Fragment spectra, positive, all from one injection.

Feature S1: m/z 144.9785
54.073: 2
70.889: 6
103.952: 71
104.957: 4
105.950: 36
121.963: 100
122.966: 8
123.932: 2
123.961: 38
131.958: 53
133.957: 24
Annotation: Likely inorganic or metal-containing ion. tR 411 s.

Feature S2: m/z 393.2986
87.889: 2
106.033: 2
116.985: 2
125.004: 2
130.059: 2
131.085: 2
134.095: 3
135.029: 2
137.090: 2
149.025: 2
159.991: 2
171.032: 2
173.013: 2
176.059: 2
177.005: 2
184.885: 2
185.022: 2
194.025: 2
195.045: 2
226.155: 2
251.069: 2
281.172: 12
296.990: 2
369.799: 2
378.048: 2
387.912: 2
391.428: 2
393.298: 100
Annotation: Best ion formula, uncertain: C22H42NaO4+. Another ion of the same compound would help confirm this. tR 428 s.

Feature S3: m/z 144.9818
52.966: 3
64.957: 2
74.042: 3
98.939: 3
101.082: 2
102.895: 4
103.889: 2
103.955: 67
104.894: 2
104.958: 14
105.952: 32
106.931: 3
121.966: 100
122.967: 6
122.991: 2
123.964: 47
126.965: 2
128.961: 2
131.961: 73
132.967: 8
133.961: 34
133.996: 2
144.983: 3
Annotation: Likely inorganic or metal-containing ion. tR 443 s.

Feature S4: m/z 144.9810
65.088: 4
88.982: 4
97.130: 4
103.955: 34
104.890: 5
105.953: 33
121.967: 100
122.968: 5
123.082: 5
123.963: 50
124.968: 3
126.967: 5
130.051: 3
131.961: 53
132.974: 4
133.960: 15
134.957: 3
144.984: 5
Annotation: Likely inorganic or metal-containing ion. tR 475 s.

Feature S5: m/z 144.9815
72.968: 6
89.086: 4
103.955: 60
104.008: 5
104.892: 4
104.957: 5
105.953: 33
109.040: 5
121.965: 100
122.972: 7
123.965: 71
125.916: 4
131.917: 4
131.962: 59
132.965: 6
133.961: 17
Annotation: Likely inorganic or metal-containing ion. tR 602 s.

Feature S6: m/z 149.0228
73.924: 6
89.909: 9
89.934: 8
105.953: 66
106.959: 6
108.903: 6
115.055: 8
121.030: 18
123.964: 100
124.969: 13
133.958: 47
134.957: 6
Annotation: Likely inorganic or metal-containing ion. tR 630 s.

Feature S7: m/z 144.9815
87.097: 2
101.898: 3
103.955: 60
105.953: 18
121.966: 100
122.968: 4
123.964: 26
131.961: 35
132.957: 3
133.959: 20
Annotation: Likely inorganic or metal-containing ion. tR 634 s.

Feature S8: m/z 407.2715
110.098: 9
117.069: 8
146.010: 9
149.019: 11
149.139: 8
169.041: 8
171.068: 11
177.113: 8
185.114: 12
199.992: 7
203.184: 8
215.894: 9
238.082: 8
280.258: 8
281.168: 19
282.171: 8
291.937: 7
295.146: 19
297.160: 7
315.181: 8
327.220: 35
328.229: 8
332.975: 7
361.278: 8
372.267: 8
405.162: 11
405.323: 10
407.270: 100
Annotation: Ranked ion formulas (unconfirmed): C23H39N2O2S+, score 0.08. tR 642 s.

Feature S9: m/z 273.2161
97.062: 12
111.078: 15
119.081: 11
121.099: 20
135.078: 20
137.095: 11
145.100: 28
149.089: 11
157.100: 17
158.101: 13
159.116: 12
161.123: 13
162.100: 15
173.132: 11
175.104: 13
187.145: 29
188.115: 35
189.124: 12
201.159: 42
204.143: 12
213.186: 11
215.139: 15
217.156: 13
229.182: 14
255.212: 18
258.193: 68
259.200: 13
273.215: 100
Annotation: Ranked ion formulas (unconfirmed): C14H29N2O3+, score 0.18. tR 644 s.

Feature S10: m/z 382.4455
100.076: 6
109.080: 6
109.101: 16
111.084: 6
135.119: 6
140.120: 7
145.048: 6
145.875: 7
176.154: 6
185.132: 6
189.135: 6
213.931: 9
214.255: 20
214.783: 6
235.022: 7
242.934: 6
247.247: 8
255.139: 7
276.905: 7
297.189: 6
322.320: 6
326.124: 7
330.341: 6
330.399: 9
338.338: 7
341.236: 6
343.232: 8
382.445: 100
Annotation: Unassigned. tR 658 s.

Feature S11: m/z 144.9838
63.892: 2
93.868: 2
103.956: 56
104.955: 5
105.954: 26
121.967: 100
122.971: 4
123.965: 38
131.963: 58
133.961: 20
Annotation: Likely inorganic or metal-containing ion. tR 664 s.

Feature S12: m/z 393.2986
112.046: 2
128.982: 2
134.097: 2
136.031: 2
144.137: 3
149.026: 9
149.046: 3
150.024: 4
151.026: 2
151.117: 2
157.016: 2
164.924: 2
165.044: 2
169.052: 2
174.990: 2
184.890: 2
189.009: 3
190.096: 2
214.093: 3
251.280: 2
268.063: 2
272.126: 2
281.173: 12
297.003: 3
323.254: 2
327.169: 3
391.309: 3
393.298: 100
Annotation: Unassigned. tR 669 s.

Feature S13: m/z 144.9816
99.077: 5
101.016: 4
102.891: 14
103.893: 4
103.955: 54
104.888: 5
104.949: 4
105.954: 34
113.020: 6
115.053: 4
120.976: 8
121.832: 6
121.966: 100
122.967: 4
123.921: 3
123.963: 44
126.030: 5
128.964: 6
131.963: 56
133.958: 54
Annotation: Likely inorganic or metal-containing ion. tR 698 s.

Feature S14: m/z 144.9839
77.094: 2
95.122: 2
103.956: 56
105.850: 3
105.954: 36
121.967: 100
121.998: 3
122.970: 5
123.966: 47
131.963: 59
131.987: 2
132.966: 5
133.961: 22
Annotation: Likely inorganic or metal-containing ion. tR 901 s.

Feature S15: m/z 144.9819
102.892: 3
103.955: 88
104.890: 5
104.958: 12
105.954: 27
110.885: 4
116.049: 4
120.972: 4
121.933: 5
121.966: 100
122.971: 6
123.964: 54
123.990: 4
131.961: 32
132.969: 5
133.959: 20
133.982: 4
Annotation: Likely inorganic or metal-containing ion. tR 933 s.

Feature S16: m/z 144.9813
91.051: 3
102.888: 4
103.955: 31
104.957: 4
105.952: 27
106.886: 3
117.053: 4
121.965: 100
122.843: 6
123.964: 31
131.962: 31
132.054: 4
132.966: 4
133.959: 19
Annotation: Likely inorganic or metal-containing ion. tR 1084 s.

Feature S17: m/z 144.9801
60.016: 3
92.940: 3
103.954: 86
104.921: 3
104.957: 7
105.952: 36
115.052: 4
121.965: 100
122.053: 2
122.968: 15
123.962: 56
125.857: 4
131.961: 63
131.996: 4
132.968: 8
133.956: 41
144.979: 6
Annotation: Likely inorganic or metal-containing ion. tR 1111 s.

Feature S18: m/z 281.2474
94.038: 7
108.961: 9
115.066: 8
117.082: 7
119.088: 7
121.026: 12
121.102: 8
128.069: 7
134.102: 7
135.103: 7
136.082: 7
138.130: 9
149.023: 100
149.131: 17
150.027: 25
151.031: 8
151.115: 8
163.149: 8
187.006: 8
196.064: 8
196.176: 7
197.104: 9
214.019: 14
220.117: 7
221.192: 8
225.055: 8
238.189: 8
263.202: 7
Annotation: Best ion formula, uncertain: C18H33O2+. Much of the strong signal is not assigned to this ion. tR 1114 s.

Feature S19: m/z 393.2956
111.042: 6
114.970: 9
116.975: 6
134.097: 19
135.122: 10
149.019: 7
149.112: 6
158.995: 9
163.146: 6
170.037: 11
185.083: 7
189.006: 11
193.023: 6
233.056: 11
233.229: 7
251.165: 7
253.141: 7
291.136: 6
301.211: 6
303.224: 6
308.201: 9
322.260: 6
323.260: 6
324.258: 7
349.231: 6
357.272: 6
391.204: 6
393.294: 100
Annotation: Best ion formula, uncertain: C22H42NaO4+. This spectrum alone may not be enough to confirm it. tR 1129 s.

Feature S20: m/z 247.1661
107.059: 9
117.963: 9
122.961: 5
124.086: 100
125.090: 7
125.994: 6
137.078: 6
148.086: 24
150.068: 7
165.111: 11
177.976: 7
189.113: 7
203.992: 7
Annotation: Possibly a dimer of the ion at 124.086. tR 1152 s.

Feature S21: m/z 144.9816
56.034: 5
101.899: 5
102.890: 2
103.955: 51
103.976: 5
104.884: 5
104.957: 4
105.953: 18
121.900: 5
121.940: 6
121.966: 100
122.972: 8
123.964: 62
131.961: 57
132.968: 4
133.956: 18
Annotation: Likely inorganic or metal-containing ion. tR 1172 s.

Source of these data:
Instrument: maXis
Study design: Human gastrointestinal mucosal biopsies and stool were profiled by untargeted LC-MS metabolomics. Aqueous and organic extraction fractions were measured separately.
Sample: method: aqueous extract, maXis; run type: blank
Study: Human dataset
Accession: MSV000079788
